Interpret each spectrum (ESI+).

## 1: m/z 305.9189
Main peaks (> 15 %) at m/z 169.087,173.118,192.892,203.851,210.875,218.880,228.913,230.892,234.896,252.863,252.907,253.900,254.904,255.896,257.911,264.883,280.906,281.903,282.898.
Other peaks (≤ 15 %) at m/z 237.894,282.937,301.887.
Reads as inorganic or metal-containing ion. Estimated probability 0.65. It comes off at 6.8 min.

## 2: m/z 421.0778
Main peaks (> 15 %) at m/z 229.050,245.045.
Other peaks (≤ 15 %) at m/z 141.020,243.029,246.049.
Tentative composition C19H17O11+. It comes off at 2.5 min.

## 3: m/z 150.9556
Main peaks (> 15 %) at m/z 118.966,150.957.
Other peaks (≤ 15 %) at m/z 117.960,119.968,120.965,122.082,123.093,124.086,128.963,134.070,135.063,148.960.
Reads as inorganic or metal-containing ion. Estimated probability 0.65. It comes off at 7.5 min.

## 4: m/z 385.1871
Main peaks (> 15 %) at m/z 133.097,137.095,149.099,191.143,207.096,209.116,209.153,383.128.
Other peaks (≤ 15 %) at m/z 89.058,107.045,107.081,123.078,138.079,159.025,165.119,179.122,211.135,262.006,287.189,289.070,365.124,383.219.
C19H29O8+; most likely C19H28O8 as [M+H]+. No structure assigned. Estimated probability 0.79. It comes off at 2.7 min.
Peak assignments: 89.058 C4H9O2+ | 137.095 C9H13O+ | 191.143 C13H19O+ loss of C6H10O7 | 209.116 C12H17O3+ loss of C7H12O5 | 209.153 C13H21O2+ loss of C6H8O6

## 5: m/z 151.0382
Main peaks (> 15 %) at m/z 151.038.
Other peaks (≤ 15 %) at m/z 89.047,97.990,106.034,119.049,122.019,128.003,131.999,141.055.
Tentative composition C8H7O3+. May be an in-source fragment. It comes off at 1.7 min.

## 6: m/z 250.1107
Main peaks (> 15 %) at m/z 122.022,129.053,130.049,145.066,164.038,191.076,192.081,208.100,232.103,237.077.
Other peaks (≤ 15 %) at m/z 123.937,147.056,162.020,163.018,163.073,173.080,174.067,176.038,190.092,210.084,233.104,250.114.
C10H20NO4S+; most likely C10H19NO4S as [M+H]+. No structure assigned. Estimated probability 0.75. It comes off at 2.3 min.
Possible structures for C10H19NO4S [M+H]+ (probability): N-acetylfelinine*, CC(=O)NC(CSC(C)(C)CCO)C(=O)O 0.22 | 2-acetamido-3-(5-hydroxypentylsulfanyl)propanoic acid, CC(=O)NC(CSCCCCCO)C(=O)O (in silico) 0.05 | other 0.73
Peak assignments: 122.022 C6H4NO2+ loss of C4H16O2S | 129.053 C6H9O3+ loss of C4H11NOS | 130.049 C5H8NO3+ loss of C5H12OS | 162.020 C5H8NO3S+ loss of C5H12O | 164.038 C5H10NO3S+ loss of C5H10O | 173.080 C8H13O4+ loss of C2H7NS | 208.100 C8H18NO3S+ loss of C2H2O

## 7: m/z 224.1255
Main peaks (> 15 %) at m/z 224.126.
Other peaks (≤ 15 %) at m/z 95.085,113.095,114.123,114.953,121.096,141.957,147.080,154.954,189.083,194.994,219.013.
Ion formula C10H19NNaO3+; adduct and structure open. This ion alone may not settle the call. It comes off at 3.1 min.

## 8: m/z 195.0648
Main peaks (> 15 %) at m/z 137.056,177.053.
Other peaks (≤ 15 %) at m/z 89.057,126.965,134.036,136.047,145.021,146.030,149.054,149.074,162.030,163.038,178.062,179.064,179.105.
C10H11O4+; most likely C10H10O4 as [M+H]+. No structure assigned. Estimated probability 0.85. It comes off at 2.3 min.
Peak assignments: 163.038 C9H7O3+ loss of CH4O | 177.053 C10H9O3+ loss of H2O

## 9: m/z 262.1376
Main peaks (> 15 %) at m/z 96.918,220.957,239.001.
Tentative composition C14H20N3S+. It comes off at 5.3 min.

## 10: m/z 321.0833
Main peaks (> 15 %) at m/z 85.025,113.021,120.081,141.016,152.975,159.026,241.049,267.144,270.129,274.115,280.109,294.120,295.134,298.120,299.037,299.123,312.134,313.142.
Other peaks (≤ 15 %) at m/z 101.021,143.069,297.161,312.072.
By mass alone: 120.081 C8H10N+. No confident formula. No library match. It comes off at 2.2 min.

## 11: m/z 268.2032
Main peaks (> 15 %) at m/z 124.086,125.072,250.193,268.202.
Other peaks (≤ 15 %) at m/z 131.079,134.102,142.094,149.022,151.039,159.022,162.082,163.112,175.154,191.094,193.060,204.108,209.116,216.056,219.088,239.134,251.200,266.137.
By mass alone: 163.112 C11H15O+. Candidate ion formulas, none certain: C12H31NO3P+, score 0.64. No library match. It comes off at 2.7 min.

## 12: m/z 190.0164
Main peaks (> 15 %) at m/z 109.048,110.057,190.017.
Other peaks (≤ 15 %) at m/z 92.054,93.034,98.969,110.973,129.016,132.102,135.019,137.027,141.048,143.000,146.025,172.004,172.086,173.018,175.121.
By mass alone: 93.034 C6H5O+. No confident formula. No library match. It comes off at 0.4 min.

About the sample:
Organism or sample type: Homo sapiens
Instrument: maXis
Clinical group: healthy
Material: urine
Study: DrugMetabolism
Keywords: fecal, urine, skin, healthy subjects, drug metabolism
